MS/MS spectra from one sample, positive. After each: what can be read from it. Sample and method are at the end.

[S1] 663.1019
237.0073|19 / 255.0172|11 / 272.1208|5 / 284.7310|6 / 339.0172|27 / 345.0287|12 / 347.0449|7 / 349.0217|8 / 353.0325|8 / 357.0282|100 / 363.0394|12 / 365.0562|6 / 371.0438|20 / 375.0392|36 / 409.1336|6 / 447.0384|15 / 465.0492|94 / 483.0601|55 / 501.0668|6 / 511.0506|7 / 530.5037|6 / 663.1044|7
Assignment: Tentative formulas, best first: C29H27O16S+ 0.83. If right, neutral C29H26O16S, [M+H]+. Under C29H27O16S+: main product ions: 483.0601 C20H19O12S+, 447.0384 C20H15O10S+, 371.0438 C15H15O9S+, 365.0562 C9H17O15+, 357.0282 C14H13O9S+, 353.0325 C15H13O8S+, 349.0217 C12H13O10S+, 339.0172 C14H11O8S+, 255.0172 C7H11O8S+, 237.0073 C7H9O7S+. RT 3.5 min.

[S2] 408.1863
61.0545|1 / 85.0290|2 / 110.1200|1 / 167.0703|100 C9H11O3+ / 181.0857|2 / 193.0860|6 C11H13O3+ / 211.0965|31 C11H15O4+ (C6H15NO6 lost) / 229.0853|2 / 229.1074|20 C11H17O5+ (C6H13NO5 lost) / 310.6807|1 / 337.3391|2 / 337.3749|3
Assignment: [M+NH4]+ of C17H26O10; a weak lead is COc1cc(CC(O)CO)cc(OC)c1OC1OC(CO)C(O)C(O)C1O or something close to it. RT 3.3 min.
Structure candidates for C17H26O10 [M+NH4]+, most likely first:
COc1cc(CC(O)CO)cc(OC)c1OC1OC(CO)C(O)C(O)C1O: 0.32
Todatriol glucoside, COc1cc(CC(O)COC2OC(CO)C(O)C(O)C2O)cc(O)c1OC: 0.10
COc1cc(CC(O)COC2OC(CO)C(O)C(O)C2O)cc(OC)c1O: 0.06
other: 0.52

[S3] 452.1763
69.0342|25 C4H5O+ / 85.0289|19 C4H5O2+ / 87.0447|42 C4H7O2+ / 97.0287|47 C5H5O2+ / 109.0288|5 C6H5O2+ / 115.0393|100 C5H7O3+ / 127.0395|4 / 133.0284|5 C8H5O2+ / 133.0496|93 C5H9O4+ / 141.0544|33 C7H9O3+ / 150.0762|18 C5H12NO4+ / 165.0546|36 C9H9O3+ / 177.0544|5 C10H9O3+ / 183.0648|7 C9H11O4+ / 207.0648|13 C11H11O4+ / 219.0651|11 C12H11O4+ / 237.0760|21 C12H13O5+ / 267.0877|9 / 329.3132|4
Assignment: [M+NH4]+ of C18H26O12; a weak lead is COc1cc(OC2OC(COC3OCC(O)(CO)C3O)C(O)C(O)C2O)ccc1O or something close to it. RT 2.4 min.
Structure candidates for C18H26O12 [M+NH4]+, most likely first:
COc1cc(OC2OC(COC3OCC(O)(CO)C3O)C(O)C(O)C2O)ccc1O: 0.32
COc1cc(OC2OC(CO)C(O)C(O)C2OC2OCC(O)(CO)C2O)ccc1O: 0.05
other: 0.63

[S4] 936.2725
163.0399|8 C9H7O3+ / 179.0704|18 C10H11O3+ / 191.0711|7 C11H11O3+ / 196.0972|8 C10H14NO3+ / 208.0949|5 / 256.8464|4 / 298.1064|6 C17H16NO4+ / 314.1019|4 C17H16NO5+ / 316.1182|17 C17H18NO5+ / 323.0904|9 C19H15O5+ / 335.7155|4 / 340.1188|8 C19H18NO5+ / 341.1022|11 C19H17O6+ / 358.1285|100 C19H20NO6+ / 459.1130|6 C19H23O13+ / 476.1349|12 C26H22NO8+ / 510.9060|5 / 593.2702|5 / 635.7025|4 / 766.2114|11 C38H38O17+• / 910.2161|5 / 936.2737|22 C42H50NO23+ precursor
Assignment: Best ion formula, uncertain: C42H50NO23+. This ion alone may not settle the call. RT 2.0 min.

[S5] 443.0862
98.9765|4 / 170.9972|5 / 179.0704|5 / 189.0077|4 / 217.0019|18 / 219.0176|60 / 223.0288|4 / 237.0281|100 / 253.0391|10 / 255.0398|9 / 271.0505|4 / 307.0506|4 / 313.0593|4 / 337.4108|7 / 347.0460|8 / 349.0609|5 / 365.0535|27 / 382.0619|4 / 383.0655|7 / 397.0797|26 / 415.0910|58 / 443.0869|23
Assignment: Tentative formulas, best first: C15H25O11P2+ 0.37. Mass differences fit CO to 415.0910, CH2O2 to 397.0797. RT 3.4 min.

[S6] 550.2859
85.0290|10 C4H5O2+ / 97.0288|2 / 119.0859|2 / 127.0393|4 / 131.0856|7 C10H11+ / 145.0494|7 C6H9O4+ / 145.1015|4 / 147.1168|4 C11H15+ / 149.1328|1 / 158.1091|3 / 163.0600|2 / 173.1325|100 C13H17+ / 191.1430|47 C13H19O+
Assignment: Likely formula C25H40O12 ([M+NH4]+, ion C25H44NO12+). RT 4.1 min.

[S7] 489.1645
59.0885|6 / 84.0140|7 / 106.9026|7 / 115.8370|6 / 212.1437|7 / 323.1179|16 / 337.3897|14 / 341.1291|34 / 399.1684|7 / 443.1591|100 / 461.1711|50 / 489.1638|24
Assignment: Tentative formulas, best first: C27H25N2O7+ 0.54. If right, neutral C27H24N2O7, [M+H]+. Under C27H25N2O7+: fragments: 461.1711 C26H25N2O6+, 443.1591 C26H23N2O5+, 341.1291 C22H17N2O2+, 323.1179 C22H15N2O+, 212.1437 C15H18N+. Mass differences fit CO to 461.1711, CH2O2 to 443.1591. RT 3.9 min.

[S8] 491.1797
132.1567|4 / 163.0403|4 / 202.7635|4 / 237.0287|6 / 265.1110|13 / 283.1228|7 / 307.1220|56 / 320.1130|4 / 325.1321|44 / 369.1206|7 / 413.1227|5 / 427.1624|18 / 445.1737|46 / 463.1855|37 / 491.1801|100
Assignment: Tentative formulas, best first: C25H28N2NaO7+ 0.09. Mass differences fit CO to 463.1855, CH2O2 to 445.1737, CH2O2 + H2O to 427.1624. RT 2.9 min.

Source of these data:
Species: Phoenix dactylifera
Instrument: Orbitrap Fusion
Setting: botanical garden, adult live plants
Material: leaf
Dataset: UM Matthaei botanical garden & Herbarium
